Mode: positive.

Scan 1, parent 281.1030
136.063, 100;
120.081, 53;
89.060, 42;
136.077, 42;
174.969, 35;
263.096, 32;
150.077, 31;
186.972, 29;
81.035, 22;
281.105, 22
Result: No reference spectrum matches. No formula scored well. By mass alone: 150.077 C6H8N5+, 120.081 C8H10N+, 89.060 C4H9O2+. Commonly read as 120.081 (phenylalanine immonium), 89.060 (polyethylene glycol unit), though other structures fit. Retention time: 32 s.

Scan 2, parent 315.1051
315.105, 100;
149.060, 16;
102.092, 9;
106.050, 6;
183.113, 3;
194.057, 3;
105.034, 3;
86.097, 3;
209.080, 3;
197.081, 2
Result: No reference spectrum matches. No formula scored well. By mass alone: 106.050 C3H8NO3+, 102.092 C5H12NO+, 86.097 C5H12N+. Commonly read as 86.097 (leucine or isoleucine immonium), though other structures fit. Retention time: 33 s.

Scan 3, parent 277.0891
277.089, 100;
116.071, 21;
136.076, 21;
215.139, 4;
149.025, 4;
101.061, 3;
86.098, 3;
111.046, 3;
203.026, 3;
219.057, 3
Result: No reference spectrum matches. No formula scored well. By mass alone: 116.071 C5H10NO2+. Retention time: 39 s.

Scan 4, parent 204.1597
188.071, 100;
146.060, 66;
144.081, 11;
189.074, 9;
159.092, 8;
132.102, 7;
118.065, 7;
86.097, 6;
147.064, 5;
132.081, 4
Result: Ion formula probably C10H22NO3+. Another ion of the same compound would help confirm this. Some main peaks are unassigned, so the spectrum may be mixed. Retention time: 39 s.

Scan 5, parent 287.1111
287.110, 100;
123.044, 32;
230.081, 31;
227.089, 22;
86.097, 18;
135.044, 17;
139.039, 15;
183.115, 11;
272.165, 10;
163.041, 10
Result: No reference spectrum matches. No formula scored well. By mass alone: 139.039 C7H7O3+, 123.044 C7H7O2+, 86.097 C5H12N+. Commonly read as 86.097 (leucine or isoleucine immonium), though other structures fit. Retention time: 40 s.

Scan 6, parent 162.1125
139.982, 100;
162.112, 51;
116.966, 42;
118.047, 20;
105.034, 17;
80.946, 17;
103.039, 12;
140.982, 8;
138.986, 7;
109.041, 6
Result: Ion formula probably C7H16NO3+. Some main peaks are unassigned, so the spectrum may be mixed. Retention time: 58 s.

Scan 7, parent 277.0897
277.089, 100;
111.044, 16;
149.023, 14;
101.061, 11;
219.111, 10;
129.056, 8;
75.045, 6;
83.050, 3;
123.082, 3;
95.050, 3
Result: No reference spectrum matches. No formula scored well. By mass alone: 111.044 C6H7O2+. Retention time: 69 s.

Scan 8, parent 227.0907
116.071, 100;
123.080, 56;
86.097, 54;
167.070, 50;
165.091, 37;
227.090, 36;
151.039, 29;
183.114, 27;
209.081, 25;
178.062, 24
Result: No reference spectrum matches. No formula scored well. Mass differences fit H2O to 209.081, C2H4O2 to 167.070. By mass alone: 116.071 C5H10NO2+. Retention time: 74 s.

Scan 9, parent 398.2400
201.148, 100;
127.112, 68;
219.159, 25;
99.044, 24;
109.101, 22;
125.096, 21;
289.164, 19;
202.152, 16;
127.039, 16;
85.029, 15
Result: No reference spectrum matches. No formula scored well. By mass alone: 127.112 C8H15O+, 127.039 C6H7O3+, 109.101 C8H13+, 99.044 C5H7O2+, 85.029 C4H5O2+. Retention time: 207 s.

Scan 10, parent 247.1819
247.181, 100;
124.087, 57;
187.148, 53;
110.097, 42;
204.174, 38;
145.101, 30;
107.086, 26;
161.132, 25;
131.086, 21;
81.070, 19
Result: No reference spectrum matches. No formula scored well. By mass alone: 161.132 C12H17+, 145.101 C11H13+, 131.086 C10H11+, 110.097 C7H12N+, 107.086 C8H11+, 81.070 C6H9+. Retention time: 208 s.

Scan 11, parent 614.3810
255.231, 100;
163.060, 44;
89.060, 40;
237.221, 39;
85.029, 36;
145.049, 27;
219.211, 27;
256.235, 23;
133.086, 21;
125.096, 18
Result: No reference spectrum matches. Candidate ion formulas, none certain: C32H57NO8P+ (91% of fragment height). By mass alone: 133.086 C6H13O3+, 89.060 C4H9O2+, 85.029 C4H5O2+. Commonly read as 133.086 (polyethylene glycol unit), 89.060 (polyethylene glycol unit), though other structures fit. Retention time: 246 s.

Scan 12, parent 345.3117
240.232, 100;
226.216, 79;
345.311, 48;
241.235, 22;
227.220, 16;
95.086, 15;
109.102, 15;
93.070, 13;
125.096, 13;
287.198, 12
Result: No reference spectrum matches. Candidate ion formulas, none certain: C19H41N2O3+ (73% of fragment height). By mass alone: 109.102 C8H13+, 95.086 C7H11+, 93.070 C7H9+. Retention time: 253 s.

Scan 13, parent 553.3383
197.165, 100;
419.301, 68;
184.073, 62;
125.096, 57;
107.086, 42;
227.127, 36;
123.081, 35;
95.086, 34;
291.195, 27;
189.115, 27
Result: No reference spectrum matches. Candidate ion formulas, none certain: C31H45N4O5+ (96% of fragment height). By mass alone: 107.086 C8H11+, 95.086 C7H11+. Retention time: 266 s.

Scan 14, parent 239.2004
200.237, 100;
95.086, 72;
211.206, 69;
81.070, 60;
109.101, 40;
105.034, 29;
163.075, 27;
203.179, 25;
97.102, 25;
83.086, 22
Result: Composition C15H27O2+; not identified further. Estimated probability 1.00. Retention time: 277 s.
Annotated peaks: 211.206: C14H27O+; 203.179: C15H23+; 109.101: C8H13+; 97.102: C7H13+; 95.086: C7H11+; 83.086: C6H11+; 81.070: C6H9+

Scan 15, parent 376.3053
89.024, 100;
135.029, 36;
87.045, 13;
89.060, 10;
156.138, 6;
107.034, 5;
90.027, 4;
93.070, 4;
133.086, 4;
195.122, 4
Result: Ion formula probably C20H42NO5+. Estimated probability 0.80. Retention time: 346 s.
Annotated peaks: 156.138: C9H18NO+; 135.029: C4H7O5+; 107.034: C3H7O4+; 89.024: C3H5O3+; 87.045: C4H7O2+

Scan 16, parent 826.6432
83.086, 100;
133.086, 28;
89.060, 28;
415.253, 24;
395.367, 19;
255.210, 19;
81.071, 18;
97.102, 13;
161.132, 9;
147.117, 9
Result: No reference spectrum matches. No formula scored well. By mass alone: 161.132 C12H17+, 147.117 C11H15+, 133.086 C6H13O3+, 97.102 C7H13+, 89.060 C4H9O2+, 83.086 C6H11+. Commonly read as 133.086 (polyethylene glycol unit), 89.060 (polyethylene glycol unit), though other structures fit. Retention time: 446 s.

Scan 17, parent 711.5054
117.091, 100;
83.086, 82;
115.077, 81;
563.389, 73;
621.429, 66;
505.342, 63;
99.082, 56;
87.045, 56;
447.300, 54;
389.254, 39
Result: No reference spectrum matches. No formula scored well. By mass alone: 117.091 C6H13O2+, 83.086 C6H11+. Retention time: 450 s.

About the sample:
Listed for the study as a whole: Homo sapiens, environmental samples
Mass spectrometer: Orbitrap (Q-Exactive)
Preparation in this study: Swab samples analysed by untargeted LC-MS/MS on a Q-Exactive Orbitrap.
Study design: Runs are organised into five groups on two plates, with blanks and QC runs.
This injection: material: swab
Accession: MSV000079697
